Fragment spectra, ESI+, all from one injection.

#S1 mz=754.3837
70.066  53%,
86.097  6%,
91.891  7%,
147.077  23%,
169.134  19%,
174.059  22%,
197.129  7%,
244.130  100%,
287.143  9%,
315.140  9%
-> Small ions: 169.134 C9H17N2O+, 147.077 C5H11N2O3+, 86.097 C5H12N+, 70.066 C4H8N+. Possible markers: 70.066 (proline immonium). Retention time: 476 s.

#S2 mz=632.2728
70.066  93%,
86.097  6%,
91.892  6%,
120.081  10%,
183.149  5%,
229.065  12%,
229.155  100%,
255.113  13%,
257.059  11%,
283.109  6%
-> Small ions: 120.081 C8H10N+, 86.097 C5H12N+, 70.066 C4H8N+. Possible markers: 70.066 (proline immonium). Retention time: 475 s.

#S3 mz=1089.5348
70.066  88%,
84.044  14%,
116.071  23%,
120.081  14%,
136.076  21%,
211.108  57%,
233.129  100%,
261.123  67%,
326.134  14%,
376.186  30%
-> Small ions: 136.076 C8H10NO+, 120.081 C8H10N+, 116.071 C5H10NO2+, 84.044 C4H6NO+, 70.066 C4H8N+. Possible markers: 136.076 (tyrosine immonium), 70.066 (proline immonium). Retention time: 488 s.

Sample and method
MS platform: Q Exactive
Treatment: no food extract (control)
Run type: medium control
Method: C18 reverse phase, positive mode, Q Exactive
Time: 72 h
Medium: PSB
Extract: C18 SPE, methanol-water (1:1)
Data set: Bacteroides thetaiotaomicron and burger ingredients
Tags: anaerobic bacteria, human gut microbiome, food ingredients, burger
MassIVE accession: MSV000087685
